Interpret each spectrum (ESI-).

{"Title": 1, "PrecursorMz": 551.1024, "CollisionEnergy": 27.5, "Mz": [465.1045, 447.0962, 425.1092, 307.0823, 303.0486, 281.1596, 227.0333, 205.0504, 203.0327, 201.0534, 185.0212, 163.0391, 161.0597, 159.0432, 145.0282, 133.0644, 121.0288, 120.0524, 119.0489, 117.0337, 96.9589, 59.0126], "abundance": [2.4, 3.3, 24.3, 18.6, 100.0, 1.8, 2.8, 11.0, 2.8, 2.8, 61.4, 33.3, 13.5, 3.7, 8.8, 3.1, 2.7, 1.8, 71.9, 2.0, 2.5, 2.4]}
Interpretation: Formula candidates: C18H24N4O14P- (95% of fragment height). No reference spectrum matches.

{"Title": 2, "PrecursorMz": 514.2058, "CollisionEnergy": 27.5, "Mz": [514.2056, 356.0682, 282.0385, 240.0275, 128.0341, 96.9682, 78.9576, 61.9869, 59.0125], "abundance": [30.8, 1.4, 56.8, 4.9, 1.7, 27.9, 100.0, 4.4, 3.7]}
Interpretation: Ion C20H37NO12P-, likely [M-H]- of C20H38NO12P; structure open.

{"Title": 3, "PrecursorMz": 587.0839, "CollisionEnergy": 27.5, "Mz": [569.0734, 449.0525, 422.0621, 421.0569, 403.0463, 393.0620, 391.0465, 285.0399, 269.0095, 243.0298, 215.0338, 201.0192, 199.0393, 177.0181, 175.0392, 173.0232, 171.0446, 149.0236, 143.0493, 135.0441, 96.9586, 59.0125], "abundance": [11.6, 1.6, 1.7, 100.0, 2.6, 2.6, 6.0, 1.6, 2.5, 56.6, 4.1, 2.5, 6.2, 3.0, 4.5, 1.6, 2.4, 1.4, 2.1, 2.0, 2.2, 1.4], "ion": ["C30H17O12- loss of H2O", "", "", "C22H13O9-", "", "", "C21H11O8-", "", "", "C13H7O5-", "", "", "", "", "", "", "", "", "", "", "", ""]}
Interpretation: Best ion formula, uncertain: C30H19O13-.

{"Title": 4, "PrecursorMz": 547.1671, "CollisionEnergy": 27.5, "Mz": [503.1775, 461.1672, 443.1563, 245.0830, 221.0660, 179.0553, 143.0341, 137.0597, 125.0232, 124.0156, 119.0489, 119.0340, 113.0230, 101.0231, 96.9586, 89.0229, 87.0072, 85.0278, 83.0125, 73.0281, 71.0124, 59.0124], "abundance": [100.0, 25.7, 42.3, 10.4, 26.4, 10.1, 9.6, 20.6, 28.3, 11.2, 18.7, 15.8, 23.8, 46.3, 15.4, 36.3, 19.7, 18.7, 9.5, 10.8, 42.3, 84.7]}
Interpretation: Ion C23H31O15-, likely [M-H]- of C23H32O15; structure open.

{"Title": 5, "PrecursorMz": 552.2865, "CollisionEnergy": 27.5, "Mz": [503.2960, 502.2942, 478.2937, 278.2205, 277.2173, 253.2177, 242.0796, 224.0691, 168.0423, 152.9946, 78.9576, 59.0125], "abundance": [2.0, 72.8, 1.2, 1.8, 100.0, 4.7, 3.0, 10.0, 4.8, 3.4, 25.0, 2.0], "ion": ["", "", "", "", "C18H29O2-", "C16H29O2-", "", "", "", "", "", ""]}
Interpretation: Tentatively the lipid LPC 18:3 (C26H48NO7P, [M+Cl]-).

{"Title": 6, "PrecursorMz": 576.3311, "CollisionEnergy": 27.5, "Mz": [526.2938, 503.2974, 502.2947, 301.2176, 278.2207, 277.3362, 277.2175, 242.0795, 224.0686, 168.0420, 152.9949, 78.9576, 59.0124], "abundance": [3.8, 1.5, 32.7, 6.0, 2.4, 1.0, 100.0, 3.7, 1.2, 1.8, 1.5, 7.3, 17.6], "ion": ["", "", "C25H45NO7P- loss of C3H6O2", "C20H29O2-", "", "", "C18H29O2-", "", "", "", "", "", ""]}
Interpretation: Ion C28H51NO9P-, likely [M+CH3COO]- of C26H48NO7P; structure open. Class: Glycerophospholipids.

{"Title": 7, "PrecursorMz": 552.2867, "CollisionEnergy": 27.5, "Mz": [502.2946, 278.2206, 277.2175, 242.0802, 224.0690, 168.0422, 78.9577, 59.0123], "abundance": [35.1, 1.6, 100.0, 3.0, 1.1, 1.6, 5.6, 1.0], "ion": ["", "", "C18H29O2-", "", "", "", "", ""]}
Interpretation: Tentatively the lipid LPC 18:3 (C26H48NO7P, [M+Cl]-).

{"Title": 8, "PrecursorMz": 578.3467, "CollisionEnergy": 27.5, "Mz": [528.3103, 504.3102, 303.2332, 280.2375, 279.2331, 259.2433, 242.0796, 224.0692, 168.0421, 152.9949, 78.9576, 59.0124], "abundance": [9.2, 27.9, 20.5, 1.4, 100.0, 1.0, 2.9, 1.3, 2.0, 1.6, 6.6, 15.2], "ion": ["C27H47NO7P- loss of CH6O2", "C25H47NO7P- loss of C3H6O2", "C20H31O2-", "", "C18H31O2-", "", "", "", "", "", "", ""]}
Interpretation: Probably LPC 18:2, C26H50NO7P, as [M+CH3COO]-.

{"Title": 9, "PrecursorMz": 576.3310, "CollisionEnergy": 27.5, "Mz": [503.2992, 502.2942, 387.1797, 363.8171, 346.3140, 278.2214, 277.2174, 275.1996, 249.0124, 242.0798, 224.0688, 222.7537, 168.0421, 152.9948, 141.0536, 80.9637, 78.9576, 61.9869, 59.0124], "abundance": [1.3, 76.3, 1.2, 1.1, 1.3, 2.5, 100.0, 1.5, 1.2, 3.5, 9.5, 1.1, 3.8, 4.1, 1.1, 3.0, 23.9, 3.8, 23.3], "ion": ["", "C25H45NO7P- loss of C3H6O2", "", "", "", "", "C18H29O2-", "", "", "", "", "", "", "", "", "", "", "", ""]}
Interpretation: Ion C28H51NO9P-, likely [M+CH3COO]- of C26H48NO7P; structure open. Class: Glycerophospholipids.

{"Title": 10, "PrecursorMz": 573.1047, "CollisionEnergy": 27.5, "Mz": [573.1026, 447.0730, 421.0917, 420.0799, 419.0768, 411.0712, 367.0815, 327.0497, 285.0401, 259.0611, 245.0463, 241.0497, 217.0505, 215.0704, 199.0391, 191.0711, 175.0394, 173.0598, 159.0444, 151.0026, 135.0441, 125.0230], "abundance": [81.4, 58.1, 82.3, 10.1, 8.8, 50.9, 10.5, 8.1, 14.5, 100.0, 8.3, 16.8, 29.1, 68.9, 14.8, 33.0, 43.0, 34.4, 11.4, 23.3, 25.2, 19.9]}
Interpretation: Ion C30H21O12-, likely [M-H]- of C30H22O12; structure open.

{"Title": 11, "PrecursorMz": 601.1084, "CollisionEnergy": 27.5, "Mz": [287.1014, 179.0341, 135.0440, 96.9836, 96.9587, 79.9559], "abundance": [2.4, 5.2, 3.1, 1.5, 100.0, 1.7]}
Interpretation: Reads as inorganic or metal-containing ion.

{"Title": 12, "PrecursorMz": 554.3465, "CollisionEnergy": 27.5, "Mz": [480.3100, 256.2370, 255.2328, 242.0794, 168.0415, 152.9946, 78.9576, 59.0124], "abundance": [26.8, 1.5, 100.0, 2.2, 1.1, 1.0, 4.8, 13.2], "ion": ["C23H47NO7P- loss of C3H6O2", "", "C16H31O2-", "", "", "", "", ""]}
Interpretation: Probably LPC 16:0, C24H50NO7P, as [M+CH3COO]-.

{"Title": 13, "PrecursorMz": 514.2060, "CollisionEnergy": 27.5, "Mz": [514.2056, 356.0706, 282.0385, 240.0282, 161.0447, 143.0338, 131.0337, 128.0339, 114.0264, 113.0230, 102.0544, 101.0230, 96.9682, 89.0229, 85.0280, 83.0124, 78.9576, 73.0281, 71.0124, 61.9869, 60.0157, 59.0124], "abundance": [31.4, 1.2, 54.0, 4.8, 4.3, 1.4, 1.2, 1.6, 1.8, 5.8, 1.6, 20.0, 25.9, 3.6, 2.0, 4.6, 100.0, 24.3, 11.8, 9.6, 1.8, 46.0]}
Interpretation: Ion C20H37NO12P-, likely [M-H]- of C20H38NO12P; structure open.

{"Title": 14, "PrecursorMz": 602.3468, "CollisionEnergy": 27.5, "Mz": [529.3137, 528.3098, 304.2360, 303.2330, 259.2430, 242.0798, 224.0690, 205.1956, 168.0422, 152.9948, 122.9839, 89.0231, 87.0073, 78.9576, 59.0124], "abundance": [2.4, 98.5, 1.9, 100.0, 6.8, 5.1, 18.5, 1.8, 6.7, 6.2, 1.3, 1.4, 2.1, 37.7, 40.0], "ion": ["", "C27H47NO7P- loss of C3H6O2", "", "C20H31O2-", "C19H31-", "C7H17NO6P-", "C7H15NO5P-", "", "", "", "", "", "", "", ""]}
Interpretation: Tentatively the lipid LPC 20:4 (C28H50NO7P, [M+CH3COO]-).

{"Title": 15, "PrecursorMz": 602.3466, "CollisionEnergy": 27.5, "Mz": [529.3128, 528.3096, 304.2365, 303.2330, 259.2431, 242.0796, 224.0690, 205.1957, 168.0422, 152.9947, 78.9576, 59.0124], "abundance": [1.0, 35.6, 2.6, 100.0, 5.5, 5.7, 1.5, 1.3, 3.2, 2.4, 9.9, 26.6], "ion": ["", "C27H47NO7P- loss of C3H6O2", "", "C20H31O2-", "C19H31-", "C7H17NO6P-", "", "", "", "", "", ""]}
Interpretation: Probably LPC 20:4, C28H50NO7P, as [M+CH3COO]-.

{"Title": 16, "PrecursorMz": 601.3600, "CollisionEnergy": 27.5, "Mz": [306.2520, 305.2487, 253.0927, 161.0440, 113.0233, 101.0228, 89.0229, 85.0278, 71.0124, 59.0124], "abundance": [2.9, 100.0, 12.1, 1.0, 1.4, 4.3, 3.3, 1.3, 2.6, 15.6], "ion": ["", "C20H33O2-", "C9H17O8-", "", "", "", "", "", "", ""]}
Interpretation: Best ion formula, uncertain: C31H53O11-.

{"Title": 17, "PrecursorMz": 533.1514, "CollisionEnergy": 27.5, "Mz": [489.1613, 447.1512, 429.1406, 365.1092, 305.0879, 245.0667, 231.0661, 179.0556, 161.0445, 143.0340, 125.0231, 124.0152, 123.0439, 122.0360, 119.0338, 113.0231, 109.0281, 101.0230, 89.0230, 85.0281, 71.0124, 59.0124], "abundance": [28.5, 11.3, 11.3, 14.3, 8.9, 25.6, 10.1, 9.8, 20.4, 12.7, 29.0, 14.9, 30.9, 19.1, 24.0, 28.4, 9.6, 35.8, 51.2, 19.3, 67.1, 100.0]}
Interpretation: Mass differences fit C3H2O3 to 447.1512. By mass alone: 122.0360 C5H4N3O-. No formula scored well. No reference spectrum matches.

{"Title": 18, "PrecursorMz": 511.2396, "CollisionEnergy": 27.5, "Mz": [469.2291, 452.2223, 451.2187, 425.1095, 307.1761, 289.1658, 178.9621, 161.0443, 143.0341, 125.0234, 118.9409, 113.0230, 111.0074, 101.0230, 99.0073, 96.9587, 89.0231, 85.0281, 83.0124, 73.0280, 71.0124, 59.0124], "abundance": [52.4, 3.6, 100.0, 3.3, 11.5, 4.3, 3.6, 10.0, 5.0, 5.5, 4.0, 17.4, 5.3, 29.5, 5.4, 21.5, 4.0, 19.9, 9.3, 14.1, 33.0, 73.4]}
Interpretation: Mass differences fit C2H2O to 469.2291, C2H4O2 to 451.2187. No formula scored well. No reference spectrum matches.

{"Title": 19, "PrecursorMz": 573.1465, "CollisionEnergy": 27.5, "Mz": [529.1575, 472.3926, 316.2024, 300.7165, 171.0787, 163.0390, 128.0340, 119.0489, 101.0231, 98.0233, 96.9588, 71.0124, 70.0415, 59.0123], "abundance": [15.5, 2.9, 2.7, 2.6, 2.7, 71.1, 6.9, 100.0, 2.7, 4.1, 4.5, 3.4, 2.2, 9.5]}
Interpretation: Mass differences fit CO2 to 529.1575. No formula scored well. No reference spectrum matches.

{"Title": 20, "PrecursorMz": 604.3629, "CollisionEnergy": 27.5, "Mz": [530.3253, 315.0574, 306.2534, 305.2487, 257.0475, 242.0793, 204.0609, 152.9948, 80.9639, 78.9576, 61.9869, 59.0124], "abundance": [28.8, 1.4, 4.3, 100.0, 1.3, 2.7, 1.4, 2.3, 3.3, 6.1, 1.7, 15.9], "ion": ["C27H49NO7P- loss of C3H6O2", "", "", "C20H33O2-", "", "", "", "", "", "", "", ""]}
Interpretation: Ion C30H55NO9P-, likely [M+CH3COO]- of C28H52NO7P; structure open. Class: Glycerophospholipids.

{"Title": 21, "PrecursorMz": 580.3621, "CollisionEnergy": 27.5, "Mz": [506.3254, 282.2526, 281.2487, 242.0800, 168.0420, 152.9949, 78.9576, 61.9869, 59.0124], "abundance": [28.8, 1.7, 100.0, 2.5, 1.6, 1.3, 4.4, 5.2, 13.8], "ion": ["C25H49NO7P- loss of C3H6O2", "", "C18H33O2-", "", "", "", "", "", ""]}
Interpretation: Tentatively the lipid LPC 18:1 (C26H52NO7P, [M+CH3COO]-).

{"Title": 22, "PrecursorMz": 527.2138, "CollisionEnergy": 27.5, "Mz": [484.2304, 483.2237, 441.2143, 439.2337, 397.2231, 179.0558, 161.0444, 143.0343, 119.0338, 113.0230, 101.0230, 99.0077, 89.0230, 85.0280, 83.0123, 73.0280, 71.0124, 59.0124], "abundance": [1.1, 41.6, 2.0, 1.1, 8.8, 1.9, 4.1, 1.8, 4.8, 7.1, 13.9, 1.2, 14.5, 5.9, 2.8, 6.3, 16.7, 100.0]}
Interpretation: Ion C25H35O12-, likely [M-H]- of C25H36O12; structure open.

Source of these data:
Study organism: Physcomitrium patens
Mass spectrometer: Q Exactive
Dataset: Reference metabolome of Physcomitrium patens, several tissues, redundant spectra removed
